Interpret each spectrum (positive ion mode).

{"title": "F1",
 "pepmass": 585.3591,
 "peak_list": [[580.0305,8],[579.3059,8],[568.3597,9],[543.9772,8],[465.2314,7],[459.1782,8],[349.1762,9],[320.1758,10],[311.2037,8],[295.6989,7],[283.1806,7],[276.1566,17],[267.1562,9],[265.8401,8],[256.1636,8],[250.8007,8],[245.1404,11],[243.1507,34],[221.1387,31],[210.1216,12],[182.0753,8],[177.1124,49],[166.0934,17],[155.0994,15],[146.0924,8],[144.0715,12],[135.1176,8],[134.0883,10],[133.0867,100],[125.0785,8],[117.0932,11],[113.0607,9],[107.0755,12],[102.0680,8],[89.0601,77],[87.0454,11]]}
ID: Small ions: 135.1176 C10H15+, 133.0867 C6H13O3+, 89.0601 C4H9O2+. Commonly read as 133.0867 (polyethylene glycol unit), 89.0601 (polyethylene glycol unit), though other structures fit. Formula: undetermined. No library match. Observed at 3.9 min.

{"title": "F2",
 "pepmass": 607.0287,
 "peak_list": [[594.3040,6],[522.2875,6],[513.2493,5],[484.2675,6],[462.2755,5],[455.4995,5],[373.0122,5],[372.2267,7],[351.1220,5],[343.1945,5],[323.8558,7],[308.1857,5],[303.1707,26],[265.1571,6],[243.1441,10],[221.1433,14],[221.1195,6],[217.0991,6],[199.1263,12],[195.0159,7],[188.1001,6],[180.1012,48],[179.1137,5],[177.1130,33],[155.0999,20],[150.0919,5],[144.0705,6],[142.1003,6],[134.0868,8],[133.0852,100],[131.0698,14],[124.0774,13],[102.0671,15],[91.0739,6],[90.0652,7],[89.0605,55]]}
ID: Small ions: 150.0919 C9H12NO+, 89.0605 C4H9O2+. Commonly read as 89.0605 (polyethylene glycol unit), though other structures fit. Formula: undetermined. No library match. Observed at 3.9 min.

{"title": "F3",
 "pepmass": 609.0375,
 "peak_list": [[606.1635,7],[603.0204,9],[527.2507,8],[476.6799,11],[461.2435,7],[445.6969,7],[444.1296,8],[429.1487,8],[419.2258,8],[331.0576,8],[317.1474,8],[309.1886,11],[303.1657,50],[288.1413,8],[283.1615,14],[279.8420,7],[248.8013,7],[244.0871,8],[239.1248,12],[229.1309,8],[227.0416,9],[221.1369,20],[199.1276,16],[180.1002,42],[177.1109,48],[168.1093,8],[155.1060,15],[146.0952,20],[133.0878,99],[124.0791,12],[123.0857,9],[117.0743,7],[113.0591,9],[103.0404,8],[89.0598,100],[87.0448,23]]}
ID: Small ions: 89.0598 C4H9O2+, 87.0448 C4H7O2+. Commonly read as 89.0598 (polyethylene glycol unit), though other structures fit. Formula: undetermined. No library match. Observed at 3.9 min.

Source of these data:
Sample origin: Homo sapiens
Acquired on: maXis
Study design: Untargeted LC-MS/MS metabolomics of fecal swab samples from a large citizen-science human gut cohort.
Material: feces
Clinical group: healthy
Extract: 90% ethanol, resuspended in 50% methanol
Title: AmericanGut3K dataset
Accession: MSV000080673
